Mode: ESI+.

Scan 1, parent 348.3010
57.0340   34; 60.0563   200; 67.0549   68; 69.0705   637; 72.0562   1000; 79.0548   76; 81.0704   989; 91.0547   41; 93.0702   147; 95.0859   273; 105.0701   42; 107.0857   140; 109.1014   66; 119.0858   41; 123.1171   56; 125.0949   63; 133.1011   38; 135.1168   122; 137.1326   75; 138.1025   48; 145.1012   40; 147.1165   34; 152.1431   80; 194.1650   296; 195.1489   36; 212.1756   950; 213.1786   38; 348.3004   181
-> Fragments with one fitting formula: 152.1431 C10H18N+, 137.1326 C10H17+, 123.1171 C9H15+, 109.1014 C8H13+, 107.0857 C8H11+, 95.0859 C7H11+, 93.0702 C7H9+, 81.0704 C6H9+, 79.0548 C6H7+, 69.0705 C5H9+, 67.0549 C5H7+. No confident formula. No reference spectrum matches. Observed at 5.1 min.

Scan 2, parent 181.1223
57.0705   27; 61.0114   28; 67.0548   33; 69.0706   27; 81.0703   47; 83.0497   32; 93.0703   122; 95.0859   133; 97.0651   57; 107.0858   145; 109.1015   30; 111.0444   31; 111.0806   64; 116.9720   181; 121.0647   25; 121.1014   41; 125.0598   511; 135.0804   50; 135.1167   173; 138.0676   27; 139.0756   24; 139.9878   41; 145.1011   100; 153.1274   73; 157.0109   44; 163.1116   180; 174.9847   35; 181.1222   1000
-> Fragments with one fitting formula: 153.1274 C10H17O+, 135.0804 C9H11O+, 125.0598 C7H9O2+, 111.0806 C7H11O+, 111.0444 C6H7O2+, 109.1015 C8H13+, 107.0858 C8H11+, 97.0651 C6H9O+, 95.0859 C7H11+, 93.0703 C7H9+, 83.0497 C5H7O+, 81.0703 C6H9+, 69.0706 C5H9+, 67.0548 C5H7+, 57.0705 C4H9+. No confident formula. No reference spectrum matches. Observed at 5.1 min.

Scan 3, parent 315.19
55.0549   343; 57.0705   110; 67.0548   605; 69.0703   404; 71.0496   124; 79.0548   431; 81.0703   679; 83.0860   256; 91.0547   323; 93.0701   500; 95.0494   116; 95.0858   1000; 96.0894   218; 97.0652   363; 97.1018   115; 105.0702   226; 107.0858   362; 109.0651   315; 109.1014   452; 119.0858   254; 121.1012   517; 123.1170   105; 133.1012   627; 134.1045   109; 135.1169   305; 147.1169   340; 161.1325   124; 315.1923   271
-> Fragments with one fitting formula: 161.1325 C12H17+, 147.1169 C11H15+, 123.1170 C9H15+, 119.0858 C9H11+, 109.1014 C8H13+, 109.0651 C7H9O+, 107.0858 C8H11+, 105.0702 C8H9+, 97.1018 C7H13+, 97.0652 C6H9O+, 95.0858 C7H11+, 95.0494 C6H7O+, 93.0701 C7H9+, 91.0547 C7H7+, 83.0860 C6H11+, 81.0703 C6H9+, 79.0548 C6H7+, 71.0496 C4H7O+, 69.0703 C5H9+, 67.0548 C5H7+, 57.0705 C4H9+, 55.0549 C4H7+. Possible markers: 91.0547 (benzyl or tropylium). No confident formula. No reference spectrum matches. Observed at 5.2 min.

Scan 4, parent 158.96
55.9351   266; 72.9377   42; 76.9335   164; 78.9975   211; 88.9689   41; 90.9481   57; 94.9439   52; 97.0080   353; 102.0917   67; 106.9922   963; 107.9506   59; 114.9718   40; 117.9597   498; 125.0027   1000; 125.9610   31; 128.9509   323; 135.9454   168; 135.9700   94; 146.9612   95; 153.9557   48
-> Reads as calcium adduct ion (CaC4H2NO2Na+). Confidence 0.69. Observed at 5.1 min.

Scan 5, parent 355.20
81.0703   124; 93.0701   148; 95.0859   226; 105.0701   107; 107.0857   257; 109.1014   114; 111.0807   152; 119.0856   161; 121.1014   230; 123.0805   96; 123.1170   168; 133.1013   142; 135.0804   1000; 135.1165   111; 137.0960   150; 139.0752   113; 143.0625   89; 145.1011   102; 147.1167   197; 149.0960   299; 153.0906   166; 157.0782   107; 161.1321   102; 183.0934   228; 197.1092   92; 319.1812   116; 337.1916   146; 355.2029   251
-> Fragments with one fitting formula: 149.0960 C10H13O+, 147.1167 C11H15+, 145.1011 C11H13+, 137.0960 C9H13O+, 135.0804 C9H11O+, 123.1170 C9H15+, 123.0805 C8H11O+, 119.0856 C9H11+, 111.0807 C7H11O+, 109.1014 C8H13+, 107.0857 C8H11+, 105.0701 C8H9+, 95.0859 C7H11+, 93.0701 C7H9+, 81.0703 C6H9+. No confident formula. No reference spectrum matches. Observed at 5.2 min.

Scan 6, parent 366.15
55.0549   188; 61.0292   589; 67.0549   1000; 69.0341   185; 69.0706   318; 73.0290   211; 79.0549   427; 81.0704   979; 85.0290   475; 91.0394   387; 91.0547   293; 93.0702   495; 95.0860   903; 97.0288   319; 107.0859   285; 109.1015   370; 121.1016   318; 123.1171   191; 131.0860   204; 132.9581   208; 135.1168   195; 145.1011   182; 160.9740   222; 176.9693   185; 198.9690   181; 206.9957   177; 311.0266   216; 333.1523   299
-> Fragments with one fitting formula: 145.1011 C11H13+, 131.0860 C10H11+, 123.1171 C9H15+, 109.1015 C8H13+, 107.0859 C8H11+, 97.0288 C5H5O2+, 95.0860 C7H11+, 93.0702 C7H9+, 91.0547 C7H7+, 91.0394 C3H7O3+, 85.0290 C4H5O2+, 81.0704 C6H9+, 79.0549 C6H7+, 73.0290 C3H5O2+, 69.0706 C5H9+, 69.0341 C4H5O+, 67.0549 C5H7+, 55.0549 C4H7+. Possible markers: 91.0547 (benzyl or tropylium). No confident formula. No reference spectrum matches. Observed at 5.2 min.

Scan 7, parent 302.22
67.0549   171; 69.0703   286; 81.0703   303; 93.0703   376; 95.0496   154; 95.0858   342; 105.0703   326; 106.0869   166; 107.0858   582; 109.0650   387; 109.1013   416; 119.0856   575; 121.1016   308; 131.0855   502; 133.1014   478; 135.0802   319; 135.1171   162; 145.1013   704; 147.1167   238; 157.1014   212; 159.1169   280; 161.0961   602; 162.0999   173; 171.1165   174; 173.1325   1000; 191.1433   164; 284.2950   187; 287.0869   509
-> Tentative composition C20H29O2+. What was isolated is the M+1 isotope of that ion. Confidence 0.73. Observed at 5.0 min.

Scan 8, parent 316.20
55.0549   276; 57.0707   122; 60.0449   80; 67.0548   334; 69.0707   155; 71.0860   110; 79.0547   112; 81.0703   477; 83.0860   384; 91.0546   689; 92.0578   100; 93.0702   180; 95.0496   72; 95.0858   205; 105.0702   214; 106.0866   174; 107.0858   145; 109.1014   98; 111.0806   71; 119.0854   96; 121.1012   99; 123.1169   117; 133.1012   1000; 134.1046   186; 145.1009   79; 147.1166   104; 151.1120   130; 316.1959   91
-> Fragments with one fitting formula: 151.1120 C10H15O+, 147.1166 C11H15+, 145.1009 C11H13+, 123.1169 C9H15+, 119.0854 C9H11+, 111.0806 C7H11O+, 109.1014 C8H13+, 107.0858 C8H11+, 106.0866 C4H12NO2+, 105.0702 C8H9+, 95.0858 C7H11+, 95.0496 C6H7O+, 93.0702 C7H9+, 91.0546 C7H7+, 83.0860 C6H11+, 81.0703 C6H9+, 79.0547 C6H7+, 71.0860 C5H11+, 67.0548 C5H7+, 60.0449 C2H6NO+, 55.0549 C4H7+. Possible markers: 91.0546 (benzyl or tropylium). No confident formula. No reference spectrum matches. Observed at 5.1 min.

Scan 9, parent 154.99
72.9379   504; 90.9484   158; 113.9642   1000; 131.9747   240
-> Likely inorganic or metal-containing ion. Confidence 0.80. Observed at 5.0 min.

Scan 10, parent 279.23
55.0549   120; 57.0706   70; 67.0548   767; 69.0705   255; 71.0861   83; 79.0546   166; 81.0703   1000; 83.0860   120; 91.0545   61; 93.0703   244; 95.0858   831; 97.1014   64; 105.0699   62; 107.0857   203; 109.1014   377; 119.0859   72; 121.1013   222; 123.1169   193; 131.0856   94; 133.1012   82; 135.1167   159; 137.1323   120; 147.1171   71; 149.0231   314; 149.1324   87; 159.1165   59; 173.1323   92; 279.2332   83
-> Fragments with one fitting formula: 149.1324 C11H17+, 137.1323 C10H17+, 123.1169 C9H15+, 107.0857 C8H11+, 105.0699 C8H9+, 97.1014 C7H13+, 83.0860 C6H11+, 79.0546 C6H7+, 71.0861 C5H11+, 69.0705 C5H9+, 67.0548 C5H7+, 57.0706 C4H9+, 55.0549 C4H7+. No confident formula. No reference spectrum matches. Observed at 4.9 min.

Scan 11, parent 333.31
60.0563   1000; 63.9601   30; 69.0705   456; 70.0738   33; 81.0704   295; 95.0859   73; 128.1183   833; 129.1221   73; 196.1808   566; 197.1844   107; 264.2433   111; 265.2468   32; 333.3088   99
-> Likely formula C21H37N3 ([M+H]+, ion C21H38N3+). What was isolated is the M+1 isotope of that ion. Confidence 0.79. Observed at 5.2 min.

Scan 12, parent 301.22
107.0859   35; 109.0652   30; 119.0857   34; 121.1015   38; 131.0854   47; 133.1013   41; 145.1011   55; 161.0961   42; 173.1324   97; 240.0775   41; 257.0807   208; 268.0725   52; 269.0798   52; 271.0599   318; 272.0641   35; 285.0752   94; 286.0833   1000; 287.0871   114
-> No confident formula. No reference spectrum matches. Observed at 5.0 min.

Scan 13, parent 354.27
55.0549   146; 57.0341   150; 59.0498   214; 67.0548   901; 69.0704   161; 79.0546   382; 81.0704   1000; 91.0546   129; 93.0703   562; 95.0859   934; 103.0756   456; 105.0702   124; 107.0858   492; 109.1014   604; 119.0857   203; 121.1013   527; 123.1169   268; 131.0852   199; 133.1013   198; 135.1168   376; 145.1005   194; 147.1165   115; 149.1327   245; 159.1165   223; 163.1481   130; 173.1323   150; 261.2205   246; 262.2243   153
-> Fragments with one fitting formula: 149.1327 C11H17+, 147.1165 C11H15+, 131.0852 C10H11+, 123.1169 C9H15+, 119.0857 C9H11+, 109.1014 C8H13+, 107.0858 C8H11+, 105.0702 C8H9+, 103.0756 C5H11O2+, 95.0859 C7H11+, 93.0703 C7H9+, 91.0546 C7H7+, 81.0704 C6H9+, 79.0546 C6H7+, 69.0704 C5H9+, 67.0548 C5H7+, 59.0498 C3H7O+, 57.0341 C3H5O+, 55.0549 C4H7+. No confident formula. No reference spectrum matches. Observed at 5.1 min.

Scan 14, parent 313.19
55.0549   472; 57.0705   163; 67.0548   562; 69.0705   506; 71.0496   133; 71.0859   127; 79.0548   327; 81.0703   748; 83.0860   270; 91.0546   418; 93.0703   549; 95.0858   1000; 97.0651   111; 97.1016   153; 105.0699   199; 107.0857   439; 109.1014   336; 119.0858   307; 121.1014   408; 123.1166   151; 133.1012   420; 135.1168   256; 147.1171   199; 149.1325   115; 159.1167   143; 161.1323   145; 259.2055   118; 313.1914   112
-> Fragments with one fitting formula: 161.1323 C12H17+, 159.1167 C12H15+, 149.1325 C11H17+, 147.1171 C11H15+, 123.1166 C9H15+, 119.0858 C9H11+, 109.1014 C8H13+, 107.0857 C8H11+, 105.0699 C8H9+, 97.1016 C7H13+, 97.0651 C6H9O+, 95.0858 C7H11+, 93.0703 C7H9+, 91.0546 C7H7+, 83.0860 C6H11+, 81.0703 C6H9+, 79.0548 C6H7+, 71.0859 C5H11+, 71.0496 C4H7O+, 69.0705 C5H9+, 67.0548 C5H7+, 57.0705 C4H9+, 55.0549 C4H7+. Possible markers: 91.0546 (benzyl or tropylium). No confident formula. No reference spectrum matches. Observed at 5.2 min.

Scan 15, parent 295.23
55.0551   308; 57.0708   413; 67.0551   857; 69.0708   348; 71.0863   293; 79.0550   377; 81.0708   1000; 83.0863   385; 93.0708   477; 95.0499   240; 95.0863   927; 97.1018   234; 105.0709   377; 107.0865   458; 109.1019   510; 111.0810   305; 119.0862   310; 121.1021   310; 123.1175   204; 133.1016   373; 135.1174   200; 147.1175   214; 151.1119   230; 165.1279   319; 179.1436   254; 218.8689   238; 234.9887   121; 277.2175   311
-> Fragments with one fitting formula: 95.0863 C7H11+, 95.0499 C6H7O+. No confident formula. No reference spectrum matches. Observed at 5.0 min.

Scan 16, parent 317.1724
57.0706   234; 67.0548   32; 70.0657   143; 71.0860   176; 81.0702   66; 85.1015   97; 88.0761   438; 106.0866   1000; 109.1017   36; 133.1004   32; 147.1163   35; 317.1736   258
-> Fragments with one fitting formula: 106.0866 C4H12NO2+, 88.0761 C4H10NO+, 85.1015 C6H13+, 81.0702 C6H9+, 71.0860 C5H11+, 70.0657 C4H8N+. No confident formula. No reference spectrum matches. Observed at 5.2 min.

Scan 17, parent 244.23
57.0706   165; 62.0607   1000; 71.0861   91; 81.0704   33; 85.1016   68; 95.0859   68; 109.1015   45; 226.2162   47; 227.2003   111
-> No confident formula. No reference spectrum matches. Observed at 5.1 min.

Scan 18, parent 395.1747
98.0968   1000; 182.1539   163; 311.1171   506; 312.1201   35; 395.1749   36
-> Fragments with one fitting formula: 98.0968 C6H12N+. No confident formula. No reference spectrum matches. Observed at 5.1 min.

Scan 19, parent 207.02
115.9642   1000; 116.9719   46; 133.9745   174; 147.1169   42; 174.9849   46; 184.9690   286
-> Likely inorganic or metal-containing ion. Confidence 0.80. Observed at 5.2 min.

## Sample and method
Source: Euphorbiaceae
MS platform: Q-Exactive Plus
Preparation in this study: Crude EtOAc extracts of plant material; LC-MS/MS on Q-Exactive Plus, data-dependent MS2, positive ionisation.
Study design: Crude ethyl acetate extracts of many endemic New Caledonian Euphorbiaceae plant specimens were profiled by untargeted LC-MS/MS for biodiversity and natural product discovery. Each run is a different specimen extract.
Material: plant crude extract
Extract: ethyl acetate
Setting: New Caledonia
Method: Q-Exactive Plus, ddMS2, positive mode
Project: New Caledonian Euphorbiaceae part2
MassIVE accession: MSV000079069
